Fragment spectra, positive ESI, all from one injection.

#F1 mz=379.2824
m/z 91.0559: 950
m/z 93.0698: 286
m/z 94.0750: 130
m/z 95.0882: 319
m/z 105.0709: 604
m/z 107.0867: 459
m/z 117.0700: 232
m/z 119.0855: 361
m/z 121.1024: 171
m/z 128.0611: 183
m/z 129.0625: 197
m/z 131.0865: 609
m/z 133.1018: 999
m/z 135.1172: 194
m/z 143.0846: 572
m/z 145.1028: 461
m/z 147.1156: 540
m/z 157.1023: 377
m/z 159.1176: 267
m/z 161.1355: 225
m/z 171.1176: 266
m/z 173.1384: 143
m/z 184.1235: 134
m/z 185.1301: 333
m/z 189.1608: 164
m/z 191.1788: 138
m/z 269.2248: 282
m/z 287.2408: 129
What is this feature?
Composition C23H39O4+; not identified further. A better scan would help confirm this. Observed at 7.7 min.

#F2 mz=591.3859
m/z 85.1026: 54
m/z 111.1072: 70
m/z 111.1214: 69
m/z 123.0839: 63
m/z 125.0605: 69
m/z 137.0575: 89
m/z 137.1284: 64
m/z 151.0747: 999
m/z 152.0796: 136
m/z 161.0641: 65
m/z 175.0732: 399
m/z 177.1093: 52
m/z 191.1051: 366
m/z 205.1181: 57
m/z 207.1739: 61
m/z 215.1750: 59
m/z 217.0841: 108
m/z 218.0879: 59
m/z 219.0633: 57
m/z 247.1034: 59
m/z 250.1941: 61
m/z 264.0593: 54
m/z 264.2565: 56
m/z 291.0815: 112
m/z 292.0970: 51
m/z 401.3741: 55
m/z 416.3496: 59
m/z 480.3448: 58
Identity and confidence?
Ion formula probably C34H55O8+. A better scan would help confirm this. Observed at 7.3 min.

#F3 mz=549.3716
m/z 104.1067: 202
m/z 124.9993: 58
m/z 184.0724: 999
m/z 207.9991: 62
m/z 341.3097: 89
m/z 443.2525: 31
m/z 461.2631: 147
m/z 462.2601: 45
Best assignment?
Tentatively the lipid LPC 20:2 (C28H54NO7P, [M+H]+). What was isolated is the M+1 isotope of that ion. Observed at 7.0 min.

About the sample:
Sample origin: Mus musculus
Acquired on: maXis
Preparation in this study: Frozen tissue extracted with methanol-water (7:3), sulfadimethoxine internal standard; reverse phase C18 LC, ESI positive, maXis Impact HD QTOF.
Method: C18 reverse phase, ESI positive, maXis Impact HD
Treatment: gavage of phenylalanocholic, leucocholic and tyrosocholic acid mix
Health: healthy
Material: caecum
Extract: methanol-water (7:3)
Background: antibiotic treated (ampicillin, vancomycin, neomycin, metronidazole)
Data set: Antibiotic Mice All Tissue
